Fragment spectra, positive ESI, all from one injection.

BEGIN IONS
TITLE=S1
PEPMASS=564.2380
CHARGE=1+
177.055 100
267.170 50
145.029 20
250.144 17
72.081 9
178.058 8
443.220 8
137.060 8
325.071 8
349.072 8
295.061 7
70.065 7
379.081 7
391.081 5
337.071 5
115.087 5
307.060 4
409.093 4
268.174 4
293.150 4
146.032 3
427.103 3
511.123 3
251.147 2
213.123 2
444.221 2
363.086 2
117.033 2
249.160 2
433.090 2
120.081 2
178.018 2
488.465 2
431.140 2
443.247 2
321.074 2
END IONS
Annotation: Small ions: 137.060 C8H9O2+, 72.081 C4H10N+, 70.065 C4H8N+. No confident formula. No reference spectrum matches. Elutes at 2.4 min.

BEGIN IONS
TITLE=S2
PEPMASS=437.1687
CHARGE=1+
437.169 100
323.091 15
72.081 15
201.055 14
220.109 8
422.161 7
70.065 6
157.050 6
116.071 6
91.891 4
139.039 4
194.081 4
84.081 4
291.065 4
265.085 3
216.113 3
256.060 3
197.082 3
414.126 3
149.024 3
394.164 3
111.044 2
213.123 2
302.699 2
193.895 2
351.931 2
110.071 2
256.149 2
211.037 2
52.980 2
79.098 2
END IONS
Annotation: Small ions: 157.050 C7H9O4+, 139.039 C7H7O3+, 116.071 C5H10NO2+, 111.044 C6H7O2+, 110.071 C5H8N3+, 84.081 C5H10N+, 72.081 C4H10N+, 70.065 C4H8N+. Often a marker: 84.081 (lysine or pipecolate immonium), 70.065 (proline immonium); isomers are possible. Formula candidates: C20H21N8O4+ (82% of fragment height). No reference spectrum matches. Elutes at 2.4 min.

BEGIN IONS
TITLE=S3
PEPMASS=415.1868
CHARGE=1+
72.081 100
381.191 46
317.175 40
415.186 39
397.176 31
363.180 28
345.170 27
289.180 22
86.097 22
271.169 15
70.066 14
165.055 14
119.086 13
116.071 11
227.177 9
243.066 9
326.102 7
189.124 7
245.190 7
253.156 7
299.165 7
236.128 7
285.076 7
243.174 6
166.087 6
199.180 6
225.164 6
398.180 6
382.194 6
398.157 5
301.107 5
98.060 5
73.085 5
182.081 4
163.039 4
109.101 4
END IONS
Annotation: Neutral losses: H2O to 397.176. Small ions: 166.087 C9H12NO2+, 119.086 C9H11+, 116.071 C5H10NO2+, 86.097 C5H12N+, 72.081 C4H10N+, 70.066 C4H8N+. Often a marker: 86.097 (leucine or isoleucine immonium); isomers are possible. No confident formula. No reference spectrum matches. Elutes at 2.4 min.

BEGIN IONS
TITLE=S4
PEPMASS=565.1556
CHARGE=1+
177.055 100 C10H9O3+
267.171 46
145.029 20 C9H5O2+
379.081 15
178.058 14
250.144 13
295.060 11 C17H11O5+
325.071 11 C18H13O6+
268.174 10
349.071 10
409.092 8
72.081 8
337.071 8 C19H13O6+
137.060 7 C8H9O2+
391.081 6
307.060 6 C18H11O5+
443.218 6
115.087 6
397.093 5 C21H17O8+
380.085 4
293.150 4
403.081 3
427.103 3
361.072 3
251.147 3
511.124 3
351.087 3
444.222 3
350.074 3
451.103 3
326.074 3
321.076 3
433.092 3
146.032 3
469.113 2
70.065 2
END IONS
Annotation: C26H29O14+; most likely C26H28O14 as [M+H]+. No structure assigned. Elutes at 2.4 min.
Possible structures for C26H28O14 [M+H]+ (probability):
  Schaftoside, O=c1cc(-c2ccc(O)cc2)oc2c(C3OCC(O)C(O)C3O)c(O)c(C3OC(CO)C(O)C(O)C3O)c(O)c12, p=0.28
  Isoschaftoside, O=c1cc(-c2ccc(O)cc2)oc2c(C3OC(CO)C(O)C(O)C3O)c(O)c(C3OCC(O)C(O)C3O)c(O)c12, p=0.13
  other, p=0.59

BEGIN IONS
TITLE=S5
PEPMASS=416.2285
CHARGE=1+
236.128 100 C13H18NO3+
72.081 71
253.155 69
165.055 39 C9H9O3+
86.097 38
70.065 30
123.044 19 C7H7O2+
381.191 14 C20H29O7+ (H2O + NH3 lost)
116.071 12
156.077 9
345.171 9 C20H25O5+ (H9NO3 lost)
137.059 9 C8H9O2+
91.893 8
237.132 8
182.081 8 C9H12NO3+
301.107 7
235.144 7
137.046 7
91.890 7
363.181 7 C20H27O6+ (2 H2O + NH3 lost)
254.159 6
197.081 6 C10H13O4+
169.098 6
146.061 6
111.044 5 C6H7O2+
188.071 5 C11H10NO2+
317.176 5 C19H25O4+ (CH9NO4 lost)
74.097 5
382.194 5
189.124 5
129.055 5 C6H9O3+
166.086 5 C9H12NO2+
271.090 5
156.920 5
122.072 4
198.955 4
END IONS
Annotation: Ion formula probably C20H34NO8+. A better scan would help confirm this. Elutes at 2.4 min.

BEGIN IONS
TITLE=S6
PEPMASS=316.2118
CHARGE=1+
109.101 100 C8H13+
316.212 54 precursor
271.108 50
149.060 39 C9H9O2+
150.063 27
85.029 20 C4H5O2+
146.060 16 C9H8NO+
86.097 13 C5H12N+
110.105 12
155.107 11 C9H15O2+
82.065 8 C5H8N+
137.096 8 C9H13O+
157.134 8
60.081 7 C3H10N+
105.034 7 C7H5O+
158.118 7 C8H16NO2+
272.111 6
173.117 5 C9H17O3+
130.087 5 C6H12NO2+
112.076 5 C6H10NO+
219.136 4
144.102 4 C7H14NO2+
106.037 4
185.129 4
257.139 3
299.104 3
70.065 3
67.055 3
95.086 3
162.055 3
109.065 3
182.118 3
236.997 3
137.060 3
93.070 2
132.102 2
END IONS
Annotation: Tentatively the lipid CAR 9:1;O (C16H29NO5, [M+H]+). Elutes at 2.4 min.

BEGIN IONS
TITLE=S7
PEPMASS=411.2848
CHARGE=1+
116.071 100 C5H10NO2+
70.065 72 C4H8N+
72.081 53 C4H10N+
109.065 53 C7H9O+
95.049 44 C6H7O+
81.070 40 C6H9+
115.087 39 C5H11N2O+
104.107 33 C5H14NO+
98.060 32 C5H8NO+
197.038 30
86.097 28 C5H12N+
184.073 28 C9H12O4+•
107.086 27 C8H11+
121.101 26 C9H13+
375.265 25 C22H35N2O3+ (2 H2O lost)
123.117 23 C9H15+
85.065 19 C5H9O+
109.101 19 C8H13+
393.276 17 C22H37N2O4+ (H2O lost)
119.086 16 C9H11+
183.149 15 C10H19N2O+
95.086 14 C7H11+
84.081 14 C5H10N+
147.117 13 C11H15+
335.232 13 C19H31N2O3+ (C3H8O2 lost)
105.070 13 C8H9+
71.050 11 C4H7O+
211.144 11 C11H19N2O2+
169.043 11
97.065 10 C6H9O+
317.224 10 C19H29N2O2+ (C3H10O3 lost)
110.068 10
137.133 10 C10H17+
151.050 10 C7H7N2O2+
161.060 10 C10H9O2+
149.133 10 C11H17+
END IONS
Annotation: C22H39N2O5+; most likely C22H38N2O5 as [M+H]+. No structure assigned. A better scan would help confirm this. Elutes at 2.4 min.

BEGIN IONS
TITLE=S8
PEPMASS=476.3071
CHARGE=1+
89.060 100 C4H9O2+
133.086 57 C6H13O3+
267.171 39
250.144 27 C14H20NO3+
72.081 26
137.060 11 C8H9O2+
177.112 10 C8H17O4+
116.071 8
86.097 8
70.066 8
253.155 7
179.070 7 C10H11O3+
91.892 6
120.081 6
207.066 6 C11H11O4+
87.044 6 C4H7O2+
98.060 6
236.128 5 C13H18NO3+
115.087 5
131.070 4
90.063 4
134.089 4
403.686 3
167.070 3
73.065 3
205.048 3
95.072 3
73.037 3
74.060 3
85.029 2
58.907 2
END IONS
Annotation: Ion formula probably C20H46NO11+. Likely class: Organooxygen compounds. Elutes at 2.5 min.

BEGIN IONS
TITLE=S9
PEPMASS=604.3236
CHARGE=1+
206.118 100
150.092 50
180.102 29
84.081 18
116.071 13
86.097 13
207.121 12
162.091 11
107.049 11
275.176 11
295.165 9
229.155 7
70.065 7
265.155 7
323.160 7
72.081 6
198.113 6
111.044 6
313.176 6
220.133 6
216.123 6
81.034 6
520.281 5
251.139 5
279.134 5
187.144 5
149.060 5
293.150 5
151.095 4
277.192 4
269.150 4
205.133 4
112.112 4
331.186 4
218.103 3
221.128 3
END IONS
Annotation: Small ions: 150.092 C9H12NO+, 116.071 C5H10NO2+, 111.044 C6H7O2+, 107.049 C7H7O+, 86.097 C5H12N+, 84.081 C5H10N+, 81.034 C5H5O+, 72.081 C4H10N+, 70.065 C4H8N+. Often a marker: 84.081 (lysine or pipecolate immonium); isomers are possible. Formula candidates: C31H46N3O9+ (100% of fragment height). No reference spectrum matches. Elutes at 2.5 min.

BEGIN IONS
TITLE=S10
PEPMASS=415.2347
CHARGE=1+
236.128 100 C13H18NO3+
253.155 62 C13H21N2O3+
72.081 46 C4H10N+
123.044 24 C7H7O2+
165.055 20 C9H9O3+
415.234 8 precursor
70.066 5 C4H8N+
188.071 4 C11H10NO2+
235.144 4 C13H19N2O2+
86.097 4
163.039 3
229.155 3
156.077 2
124.076 2
146.060 2
89.107 2
110.071 1
399.191 1
159.092 1
169.098 1
356.160 1
130.065 1
137.060 1
END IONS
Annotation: Ion formula probably C22H31N4O4+. A better scan would help confirm this. Elutes at 2.5 min.

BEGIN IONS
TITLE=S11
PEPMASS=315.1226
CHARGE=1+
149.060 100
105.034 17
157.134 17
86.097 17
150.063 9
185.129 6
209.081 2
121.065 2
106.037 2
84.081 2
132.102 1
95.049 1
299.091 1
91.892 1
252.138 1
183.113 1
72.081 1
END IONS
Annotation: Small ions: 157.134 C8H17N2O+, 86.097 C5H12N+. Often a marker: 86.097 (leucine or isoleucine immonium); isomers are possible. No confident formula. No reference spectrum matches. Elutes at 2.5 min.

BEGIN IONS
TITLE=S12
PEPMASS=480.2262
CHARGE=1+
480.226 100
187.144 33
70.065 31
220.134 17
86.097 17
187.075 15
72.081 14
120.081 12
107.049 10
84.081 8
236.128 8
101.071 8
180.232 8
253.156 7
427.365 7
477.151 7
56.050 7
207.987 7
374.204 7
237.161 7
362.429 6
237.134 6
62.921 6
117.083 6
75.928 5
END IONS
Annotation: Small ions: 120.081 C8H10N+, 107.049 C7H7O+, 101.071 C4H9N2O+, 86.097 C5H12N+, 84.081 C5H10N+, 72.081 C4H10N+, 70.065 C4H8N+, 56.050 C3H6N+. Often a marker: 120.081 (phenylalanine immonium), 86.097 (leucine or isoleucine immonium), 84.081 (lysine or pipecolate immonium); isomers are possible. No confident formula. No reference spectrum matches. Elutes at 2.5 min.

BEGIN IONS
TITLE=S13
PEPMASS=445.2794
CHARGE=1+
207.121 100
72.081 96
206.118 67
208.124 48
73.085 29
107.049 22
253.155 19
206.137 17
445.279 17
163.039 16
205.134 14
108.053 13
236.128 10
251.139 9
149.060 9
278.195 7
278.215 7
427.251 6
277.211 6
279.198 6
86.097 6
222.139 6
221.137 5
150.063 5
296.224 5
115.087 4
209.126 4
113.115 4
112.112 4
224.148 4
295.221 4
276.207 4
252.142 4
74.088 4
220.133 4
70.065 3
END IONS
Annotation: Small ions: 107.049 C7H7O+, 86.097 C5H12N+, 72.081 C4H10N+. No confident formula. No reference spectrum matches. Elutes at 2.5 min.

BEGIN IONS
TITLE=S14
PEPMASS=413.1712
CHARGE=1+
163.039 100 C9H7O3+
251.139 52 C13H19N2O3+
253.155 30
72.081 20 C4H10N+
234.113 20 C13H16NO3+
89.107 17 C4H13N2+
236.128 13 C13H18NO3+
164.042 8
252.143 8
115.087 8 C5H11N2O+
98.060 7 C5H8NO+
137.060 6 C8H9O2+
145.029 5 C9H5O2+
123.044 4
135.044 3
235.116 3
165.055 2
279.134 2
277.119 1
192.066 1
END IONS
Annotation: [M+H]+ of C22H24N2O6; best candidate, uncertain: Dicaffeoylputrescine, O=C(C=Cc1ccc(O)c(O)c1)NCCCCNC(=O)C=Cc1ccc(O)c(O)c1. Likely class: Cinnamic acids and derivatives. Elutes at 2.5 min.
Possible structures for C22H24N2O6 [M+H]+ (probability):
  Dicaffeoylputrescine, O=C(C=Cc1ccc(O)c(O)c1)NCCCCNC(=O)C=Cc1ccc(O)c(O)c1, p=0.63
  other, p=0.37

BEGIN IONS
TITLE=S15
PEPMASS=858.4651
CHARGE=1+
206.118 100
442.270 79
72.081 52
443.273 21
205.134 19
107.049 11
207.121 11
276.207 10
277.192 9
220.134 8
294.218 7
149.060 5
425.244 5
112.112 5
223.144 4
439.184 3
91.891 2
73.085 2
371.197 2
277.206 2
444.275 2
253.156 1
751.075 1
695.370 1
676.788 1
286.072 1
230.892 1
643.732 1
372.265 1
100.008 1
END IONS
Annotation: Small ions: 107.049 C7H7O+, 72.081 C4H10N+. No confident formula. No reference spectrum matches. Elutes at 2.5 min.

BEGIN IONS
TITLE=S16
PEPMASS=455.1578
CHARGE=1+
455.158 100 precursor
72.081 48 C4H10N+
86.097 30 C5H12N+
147.044 30 C9H7O2+
220.097 25 C12H14NO3+
204.103 23 C12H14NO2+
163.039 23 C9H7O3+
292.202 22
116.071 20 C5H10NO2+
70.066 18 C4H8N+
206.118 17 C12H16NO2+
249.113 14 C14H17O4+
275.176 9 C16H23N2O2+
293.206 9
221.101 8
84.081 7 C5H10N+
251.139 7 C13H19N2O3+
205.106 7
335.138 6 C15H24KN2O4+
220.134 6 C13H18NO2+
213.124 6 C10H17N2O3+
137.060 6 C8H9O2+
294.218 5
107.049 5 C7H7O+
255.716 5
308.198 5
236.128 5 C13H18NO3+
164.042 5
148.048 5
300.077 4
89.954 4
66.048 4
87.100 4
120.976 4
END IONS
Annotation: C22H28KN2O6+; most likely C22H28N2O6 as [M+K]+. No structure assigned. This ion alone may not settle the call. Elutes at 2.5 min.

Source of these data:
Organism: Mus musculus
Instrument: Q Exactive
Preparation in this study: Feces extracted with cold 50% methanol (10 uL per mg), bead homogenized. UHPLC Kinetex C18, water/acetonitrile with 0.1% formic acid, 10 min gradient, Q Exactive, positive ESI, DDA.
Method: C18 positive mode DDA Q Exactive
Material: feces
Title: Maternal Infant Mouse Antibiotics
